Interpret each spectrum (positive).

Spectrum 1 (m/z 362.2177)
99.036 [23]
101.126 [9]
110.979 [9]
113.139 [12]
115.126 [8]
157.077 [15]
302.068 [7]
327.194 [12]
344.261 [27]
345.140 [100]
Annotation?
Best ion formula, uncertain: C17H32NO7+. A better scan would help confirm this. Retention 10.7 min.

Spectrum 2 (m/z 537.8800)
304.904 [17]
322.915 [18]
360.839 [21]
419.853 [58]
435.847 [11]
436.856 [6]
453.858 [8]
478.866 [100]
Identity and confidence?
Reads as inorganic or metal-containing ion. Confidence 0.80. Retention 10.7 min.

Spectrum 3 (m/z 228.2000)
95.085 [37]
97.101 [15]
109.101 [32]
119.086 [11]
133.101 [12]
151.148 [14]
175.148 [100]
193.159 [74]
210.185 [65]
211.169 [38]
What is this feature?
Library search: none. Formula: undetermined. Retention 10.5 min.

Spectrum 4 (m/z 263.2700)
104.992 [12]
132.138 [100] C7H18NO+
245.117 [4]
245.153 [8]
245.226 [10]
What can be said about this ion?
Best ion formula, uncertain: C14H35N2O2+. Confidence 0.74. Retention 10.6 min.

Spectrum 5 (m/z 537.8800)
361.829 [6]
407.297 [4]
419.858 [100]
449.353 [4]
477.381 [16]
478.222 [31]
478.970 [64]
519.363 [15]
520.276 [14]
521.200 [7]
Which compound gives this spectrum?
Reads as inorganic or metal-containing ion. A better scan would help confirm this. Confidence 0.78. Retention 10.7 min.

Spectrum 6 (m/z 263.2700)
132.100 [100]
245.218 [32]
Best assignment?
Best ion formula, uncertain: C14H35N2O2+. A better scan would help confirm this. Much of the strong signal is not assigned to this ion. Retention 10.6 min.

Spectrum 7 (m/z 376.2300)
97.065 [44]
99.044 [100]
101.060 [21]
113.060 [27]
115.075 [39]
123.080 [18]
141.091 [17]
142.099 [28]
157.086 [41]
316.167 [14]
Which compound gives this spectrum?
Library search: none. Ranked ion formulas (unconfirmed): C16H35NNaO7+ (85% of fragment height). Top candidate: [M+Na]+ of C16H35NO7. Under C16H35NNaO7+: fragments: 157.086 C8H13O3+, 141.091 C8H13O2+, 123.080 C8H11O+, 115.075 C6H11O2+, 113.060 C6H9O2+, 101.060 C5H9O2+, 99.044 C5H7O2+, 97.065 C6H9O+. Retention 10.6 min.

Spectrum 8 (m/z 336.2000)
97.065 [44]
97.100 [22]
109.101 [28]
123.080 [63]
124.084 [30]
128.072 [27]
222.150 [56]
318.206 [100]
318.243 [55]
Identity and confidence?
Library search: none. Formula: undetermined. Fragments with one fitting formula: 123.080 C8H11O+, 109.101 C8H13+. Retention 10.6 min.

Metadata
MS platform: LTQ Velos ETD
Sample: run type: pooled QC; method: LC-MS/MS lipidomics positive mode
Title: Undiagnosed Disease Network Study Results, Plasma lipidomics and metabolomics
